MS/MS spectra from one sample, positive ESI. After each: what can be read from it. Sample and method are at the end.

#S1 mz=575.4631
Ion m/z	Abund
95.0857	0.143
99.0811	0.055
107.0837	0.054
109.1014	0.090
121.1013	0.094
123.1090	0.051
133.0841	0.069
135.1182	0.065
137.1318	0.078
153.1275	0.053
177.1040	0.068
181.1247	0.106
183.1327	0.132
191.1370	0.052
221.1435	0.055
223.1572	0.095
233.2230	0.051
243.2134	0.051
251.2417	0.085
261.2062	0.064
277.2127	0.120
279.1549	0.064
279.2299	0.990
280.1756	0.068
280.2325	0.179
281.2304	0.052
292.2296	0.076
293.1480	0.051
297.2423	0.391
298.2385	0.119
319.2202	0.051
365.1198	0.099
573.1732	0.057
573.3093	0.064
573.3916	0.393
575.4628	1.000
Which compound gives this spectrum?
Tentative composition C34H64NaO5+. Estimated probability 0.52. tR 6.4 min.
Peak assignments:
m/z 95.0857 C7H11+
m/z 99.0811 C6H11O+
m/z 109.1014 C8H13+
m/z 121.1013 C9H13+
m/z 135.1182 C10H15+
m/z 153.1275 C10H17O+
m/z 243.2134 C18H27+
m/z 261.2062 C14H29O4+
m/z 277.2127 C16H30NaO2+
m/z 279.1549 C14H24NaO4+
m/z 575.4628 C34H64NaO5+ (precursor)
Candidates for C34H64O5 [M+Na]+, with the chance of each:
CCCCCCCCCCCCCCCC(=O)OC(CC(=O)OC)C(=CC(O)(CC)CC(C)CCCC)CC (in silico): 10%
none of these: 90%

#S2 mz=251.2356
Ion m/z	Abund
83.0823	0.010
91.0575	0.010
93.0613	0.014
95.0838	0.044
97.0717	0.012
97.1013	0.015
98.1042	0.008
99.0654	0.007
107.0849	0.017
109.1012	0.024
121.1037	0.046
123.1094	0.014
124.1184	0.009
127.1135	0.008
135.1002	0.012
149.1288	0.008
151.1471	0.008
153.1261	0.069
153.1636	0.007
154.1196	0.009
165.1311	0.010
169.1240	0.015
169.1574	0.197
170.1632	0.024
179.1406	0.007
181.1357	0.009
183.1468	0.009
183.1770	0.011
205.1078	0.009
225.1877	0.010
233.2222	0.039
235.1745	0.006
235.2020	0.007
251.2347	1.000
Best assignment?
Ion formula C17H31O+; adduct and structure open. A better scan would help confirm this. Estimated probability 0.92. tR 6.4 min.
Peak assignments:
m/z 95.0838 C7H11+ (loss of C10H20O)
m/z 97.1013 C7H13+ (loss of C10H18O)
m/z 107.0849 C8H11+ (loss of C9H20O)
m/z 109.1012 C8H13+ (loss of C9H18O)
m/z 153.1261 C10H17O+ (loss of C7H14)
m/z 169.1574 C11H21O+ (loss of C6H10)
m/z 251.2347 C17H31O+ (precursor)

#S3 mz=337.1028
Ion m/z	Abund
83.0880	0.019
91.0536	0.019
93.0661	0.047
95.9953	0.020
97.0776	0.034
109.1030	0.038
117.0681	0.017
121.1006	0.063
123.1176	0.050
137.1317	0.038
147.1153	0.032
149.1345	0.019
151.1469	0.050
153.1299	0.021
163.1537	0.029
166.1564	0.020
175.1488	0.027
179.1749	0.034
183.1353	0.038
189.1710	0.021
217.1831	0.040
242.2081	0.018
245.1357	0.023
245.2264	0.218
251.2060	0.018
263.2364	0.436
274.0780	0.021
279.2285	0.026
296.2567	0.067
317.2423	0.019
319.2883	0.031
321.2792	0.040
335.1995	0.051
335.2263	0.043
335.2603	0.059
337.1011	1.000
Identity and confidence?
Tentative composition C18H18NaO5+. This ion alone may not settle the call. tR 6.4 min.

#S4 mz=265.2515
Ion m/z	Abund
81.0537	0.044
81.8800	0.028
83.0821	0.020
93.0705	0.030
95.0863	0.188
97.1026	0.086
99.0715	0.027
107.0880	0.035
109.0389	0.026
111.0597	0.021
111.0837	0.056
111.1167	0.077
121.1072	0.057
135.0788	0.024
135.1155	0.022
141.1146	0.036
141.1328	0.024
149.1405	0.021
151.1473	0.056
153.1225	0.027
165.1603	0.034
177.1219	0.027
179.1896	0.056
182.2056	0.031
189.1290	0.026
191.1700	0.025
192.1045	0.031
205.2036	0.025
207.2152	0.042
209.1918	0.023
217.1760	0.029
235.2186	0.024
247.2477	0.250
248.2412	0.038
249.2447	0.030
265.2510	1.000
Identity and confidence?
Tentative composition C18H33O+. tR 6.5 min.

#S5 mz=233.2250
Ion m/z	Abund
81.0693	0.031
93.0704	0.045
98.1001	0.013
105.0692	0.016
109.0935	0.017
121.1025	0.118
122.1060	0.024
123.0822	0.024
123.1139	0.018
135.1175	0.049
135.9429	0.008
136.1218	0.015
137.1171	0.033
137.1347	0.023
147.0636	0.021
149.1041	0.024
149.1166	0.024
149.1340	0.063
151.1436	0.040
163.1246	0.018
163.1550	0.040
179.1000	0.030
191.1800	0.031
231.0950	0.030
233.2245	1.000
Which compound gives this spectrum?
Tentative composition C17H29+. tR 6.5 min.

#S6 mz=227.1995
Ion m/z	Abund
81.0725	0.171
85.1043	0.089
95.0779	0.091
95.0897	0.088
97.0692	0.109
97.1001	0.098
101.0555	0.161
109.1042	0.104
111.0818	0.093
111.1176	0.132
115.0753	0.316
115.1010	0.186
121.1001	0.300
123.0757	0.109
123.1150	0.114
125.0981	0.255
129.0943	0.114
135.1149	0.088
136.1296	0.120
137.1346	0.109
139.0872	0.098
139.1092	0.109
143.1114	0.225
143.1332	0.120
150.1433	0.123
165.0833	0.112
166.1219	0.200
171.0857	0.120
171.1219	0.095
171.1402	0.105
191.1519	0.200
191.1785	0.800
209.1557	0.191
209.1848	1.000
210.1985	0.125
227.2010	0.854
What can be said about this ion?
Ion formula C14H27O2+; adduct and structure open. Much of the strong signal is not assigned to this ion. tR 6.5 min.

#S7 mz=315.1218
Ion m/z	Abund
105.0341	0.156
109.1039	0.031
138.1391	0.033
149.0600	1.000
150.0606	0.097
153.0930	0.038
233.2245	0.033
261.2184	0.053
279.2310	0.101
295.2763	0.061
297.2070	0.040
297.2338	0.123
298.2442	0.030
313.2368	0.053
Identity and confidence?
Tentatively Diethylene glycol dibenzoate, O=C(OCCOCCOC(=O)c1ccccc1)c1ccccc1 or a related isomer (C18H18O5, [M+H]+). Estimated probability 0.59. tR 6.5 min.
Peak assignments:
m/z 105.0341 C7H5O+
m/z 149.0600 C9H9O2+ (loss of C9H10O3)
Candidates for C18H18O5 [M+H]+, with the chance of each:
Diethylene glycol dibenzoate, O=C(OCCOCCOC(=O)c1ccccc1)c1ccccc1: 43%
none of these: 57%

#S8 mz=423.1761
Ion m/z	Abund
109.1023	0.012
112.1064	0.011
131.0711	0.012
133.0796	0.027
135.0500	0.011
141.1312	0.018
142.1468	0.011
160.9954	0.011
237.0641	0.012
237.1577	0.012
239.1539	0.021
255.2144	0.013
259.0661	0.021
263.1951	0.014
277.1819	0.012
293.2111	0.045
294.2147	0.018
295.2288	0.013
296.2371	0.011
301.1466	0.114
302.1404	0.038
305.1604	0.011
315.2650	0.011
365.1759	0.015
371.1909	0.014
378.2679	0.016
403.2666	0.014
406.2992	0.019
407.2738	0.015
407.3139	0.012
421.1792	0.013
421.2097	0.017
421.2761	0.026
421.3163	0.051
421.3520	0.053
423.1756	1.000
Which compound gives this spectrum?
Ion formula C23H28NaO6+; adduct and structure open. A better scan would help confirm this. tR 6.5 min.

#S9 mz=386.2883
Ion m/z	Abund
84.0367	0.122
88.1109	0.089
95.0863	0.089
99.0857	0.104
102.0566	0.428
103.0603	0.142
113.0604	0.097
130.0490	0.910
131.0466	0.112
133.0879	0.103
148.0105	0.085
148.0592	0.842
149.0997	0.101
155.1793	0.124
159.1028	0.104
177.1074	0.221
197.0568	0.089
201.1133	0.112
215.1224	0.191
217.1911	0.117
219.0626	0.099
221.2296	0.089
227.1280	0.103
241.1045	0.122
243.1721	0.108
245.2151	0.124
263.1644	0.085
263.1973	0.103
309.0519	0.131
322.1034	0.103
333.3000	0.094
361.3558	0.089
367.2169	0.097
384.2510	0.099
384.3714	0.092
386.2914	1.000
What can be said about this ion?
Tentatively N-Palmitoyl glutamic acid, CCCCCCCCCCCCCCCC(=O)NC(CCC(=O)O)C(=O)O or a related isomer (C21H39NO5, [M+H]+). Estimated probability 0.57. tR 6.5 min.
Peak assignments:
m/z 88.1109 C5H14N+
m/z 95.0863 C7H11+
m/z 102.0566 C4H8NO2+
m/z 113.0604 C6H9O2+
m/z 130.0490 C5H8NO3+
m/z 148.0592 C5H10NO4+
m/z 155.1793 C11H23+
m/z 159.1028 C8H15O3+
m/z 201.1133 C10H17O4+ (loss of C11H23NO)
m/z 227.1280 C12H19O4+ (loss of C9H21NO)
m/z 386.2914 C21H40NO5+ (precursor)
Candidates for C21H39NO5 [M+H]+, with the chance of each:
N-Palmitoyl glutamic acid, CCCCCCCCCCCCCCCC(=O)NC(CCC(=O)O)C(=O)O: 13%
none of these: 87%

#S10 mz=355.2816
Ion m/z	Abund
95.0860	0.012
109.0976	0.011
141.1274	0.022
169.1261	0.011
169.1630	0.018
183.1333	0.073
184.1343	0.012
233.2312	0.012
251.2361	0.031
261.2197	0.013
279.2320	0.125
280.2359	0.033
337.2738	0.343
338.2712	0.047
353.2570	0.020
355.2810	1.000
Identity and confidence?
Tentative composition C21H39O4+. A better scan would help confirm this. Estimated probability 0.77. tR 6.6 min.
Peak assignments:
m/z 141.1274 C9H17O+
m/z 251.2361 C17H31O+ (loss of C4H8O3)
m/z 279.2320 C18H31O2+ (loss of C3H8O2)
m/z 337.2738 C21H37O3+ (loss of H2O)
m/z 355.2810 C21H39O4+ (precursor)

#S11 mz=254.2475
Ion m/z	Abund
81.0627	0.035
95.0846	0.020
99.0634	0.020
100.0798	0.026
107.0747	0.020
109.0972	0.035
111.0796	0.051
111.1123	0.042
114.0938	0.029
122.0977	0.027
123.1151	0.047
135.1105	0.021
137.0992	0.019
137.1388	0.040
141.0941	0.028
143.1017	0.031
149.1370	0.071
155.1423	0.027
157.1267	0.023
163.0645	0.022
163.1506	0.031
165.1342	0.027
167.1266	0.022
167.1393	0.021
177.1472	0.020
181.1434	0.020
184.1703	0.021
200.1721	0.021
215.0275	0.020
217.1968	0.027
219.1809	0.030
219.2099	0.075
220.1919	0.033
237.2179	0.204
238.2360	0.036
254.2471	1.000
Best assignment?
Tentative composition C16H32NO+. tR 6.6 min.

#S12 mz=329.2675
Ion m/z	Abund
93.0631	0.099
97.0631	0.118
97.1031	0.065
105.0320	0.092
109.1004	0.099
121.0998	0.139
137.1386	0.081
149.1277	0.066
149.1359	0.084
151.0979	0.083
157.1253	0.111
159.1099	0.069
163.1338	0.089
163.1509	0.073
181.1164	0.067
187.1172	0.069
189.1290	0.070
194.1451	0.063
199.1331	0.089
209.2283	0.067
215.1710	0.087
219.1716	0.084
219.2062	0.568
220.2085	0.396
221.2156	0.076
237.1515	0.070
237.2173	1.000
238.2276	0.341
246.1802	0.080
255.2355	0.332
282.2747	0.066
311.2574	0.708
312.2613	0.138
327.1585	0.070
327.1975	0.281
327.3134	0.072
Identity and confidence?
Tentative composition C19H37O4+. Much of the strong signal is not assigned to this ion. tR 6.7 min.

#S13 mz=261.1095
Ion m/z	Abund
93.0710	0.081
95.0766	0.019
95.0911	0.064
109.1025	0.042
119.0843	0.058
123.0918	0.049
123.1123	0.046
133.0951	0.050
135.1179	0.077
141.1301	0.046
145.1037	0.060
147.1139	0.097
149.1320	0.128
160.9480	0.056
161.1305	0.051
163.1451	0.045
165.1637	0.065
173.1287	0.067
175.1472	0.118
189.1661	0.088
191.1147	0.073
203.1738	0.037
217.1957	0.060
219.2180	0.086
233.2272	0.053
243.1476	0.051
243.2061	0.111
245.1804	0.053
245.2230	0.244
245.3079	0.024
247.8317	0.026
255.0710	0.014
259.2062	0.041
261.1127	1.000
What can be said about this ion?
Tentative composition C15H17O4+. This spectrum alone may not be enough to confirm it. tR 6.7 min.

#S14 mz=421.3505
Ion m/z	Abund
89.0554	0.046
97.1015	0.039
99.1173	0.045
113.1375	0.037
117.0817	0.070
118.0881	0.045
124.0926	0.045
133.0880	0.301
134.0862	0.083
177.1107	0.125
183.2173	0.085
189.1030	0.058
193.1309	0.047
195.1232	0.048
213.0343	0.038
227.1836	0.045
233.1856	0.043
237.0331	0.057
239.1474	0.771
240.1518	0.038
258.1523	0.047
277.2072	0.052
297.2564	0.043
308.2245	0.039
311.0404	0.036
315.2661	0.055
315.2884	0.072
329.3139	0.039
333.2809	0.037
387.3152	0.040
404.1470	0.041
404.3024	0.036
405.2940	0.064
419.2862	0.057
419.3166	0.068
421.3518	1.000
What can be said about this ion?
Tentative composition C23H49O6+. Estimated probability 0.57. tR 6.7 min.
Peak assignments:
m/z 97.1015 C7H13+
m/z 99.1173 C7H15+
m/z 195.1232 C8H19O5+
m/z 239.1474 C10H23O6+ (loss of C13H26)
m/z 315.2884 C19H39O3+ (loss of C4H10O3)
m/z 333.2809 C22H37O2+ (loss of CH12O4)
m/z 421.3518 C23H49O6+ (precursor)
Candidates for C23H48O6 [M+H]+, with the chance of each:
2-[2-[2-[2-(2-tridecoxyethoxy)ethoxy]ethoxy]ethoxy]ethanol, CCCCCCCCCCCCCOCCOCCOCCOCCOCCO: 10%
CCCCCCCCCC(CCC)OCCOCCOCCOCCOCCO: 3%
none of these: 87%

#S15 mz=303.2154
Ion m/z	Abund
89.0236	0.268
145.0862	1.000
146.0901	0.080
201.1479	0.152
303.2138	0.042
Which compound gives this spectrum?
[M+H]+ of C16H30O5, probably dibutyl 2-butoxybutanedioate, CCCCOC(=O)CC(OCCCC)C(=O)OCCCC. Estimated probability 0.72. tR 6.7 min.
Peak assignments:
m/z 89.0236 C3H5O3+
m/z 145.0862 C7H13O3+ (loss of C9H18O2)
m/z 201.1479 C11H21O3+ (loss of C5H10O2)
m/z 303.2138 C16H31O5+ (precursor)
Candidates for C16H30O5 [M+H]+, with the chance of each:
dibutyl 2-butoxybutanedioate, CCCCOC(=O)CC(OCCCC)C(=O)OCCCC: 72%
bis(2-methylpropyl) 2-(2-methylpropoxy)butanedioate, CC(C)COC(=O)CC(OCC(C)C)C(=O)OCC(C)C: 3%
none of these: 25%

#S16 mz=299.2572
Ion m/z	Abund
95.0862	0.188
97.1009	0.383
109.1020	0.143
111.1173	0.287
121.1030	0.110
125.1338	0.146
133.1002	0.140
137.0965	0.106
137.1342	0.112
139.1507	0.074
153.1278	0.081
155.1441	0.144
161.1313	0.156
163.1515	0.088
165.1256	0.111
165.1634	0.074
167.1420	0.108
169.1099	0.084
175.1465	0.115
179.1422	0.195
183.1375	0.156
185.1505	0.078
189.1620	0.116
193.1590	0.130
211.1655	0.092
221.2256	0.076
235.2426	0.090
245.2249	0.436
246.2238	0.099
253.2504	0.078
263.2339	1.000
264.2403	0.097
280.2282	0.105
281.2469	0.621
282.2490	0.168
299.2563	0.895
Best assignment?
Ion formula C18H35O3+; adduct and structure open. Estimated probability 1.00. tR 6.7 min.
Peak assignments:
m/z 95.0862 C7H11+
m/z 97.1009 C7H13+
m/z 109.1020 C8H13+ (loss of C10H22O3)
m/z 111.1173 C8H15+ (loss of C10H20O3)
m/z 121.1030 C9H13+ (loss of C9H22O3)
m/z 125.1338 C9H17+ (loss of C9H18O3)
m/z 133.1002 C10H13+ (loss of C8H22O3)
m/z 137.0965 C9H13O+ (loss of C9H22O2)
m/z 137.1342 C10H17+ (loss of C8H18O3)
m/z 153.1278 C10H17O+ (loss of C8H18O2)
m/z 155.1441 C10H19O+ (loss of C8H16O2)
m/z 161.1313 C12H17+ (loss of C6H18O3)
m/z 165.1634 C12H21+ (loss of C6H14O3)
m/z 167.1420 C11H19O+ (loss of C7H16O2)
m/z 183.1375 C11H19O2+ (loss of C7H16O)
m/z 221.2256 C16H29+ (loss of C2H6O3)
m/z 235.2426 C17H31+ (loss of CH2O2 + H2O)
m/z 245.2249 C18H29+ (loss of 3 H2O)
m/z 253.2504 C17H33O+ (loss of CH2O2)
m/z 281.2469 C18H33O2+ (loss of H2O)
m/z 299.2563 C18H35O3+ (precursor)

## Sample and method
Organism: Homo sapiens
MS platform: maXis
Preparation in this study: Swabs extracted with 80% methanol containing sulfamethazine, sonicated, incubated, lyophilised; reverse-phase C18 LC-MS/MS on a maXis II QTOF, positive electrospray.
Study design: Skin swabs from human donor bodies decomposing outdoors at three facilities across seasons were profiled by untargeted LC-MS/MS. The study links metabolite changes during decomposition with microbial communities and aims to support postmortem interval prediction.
Sample metadata: extract: 80% methanol; treatment: decomposition of donor body outdoors; clinical group: deceased; method: reverse phase C18, positive ESI, maXis II; material: skin swab
Study: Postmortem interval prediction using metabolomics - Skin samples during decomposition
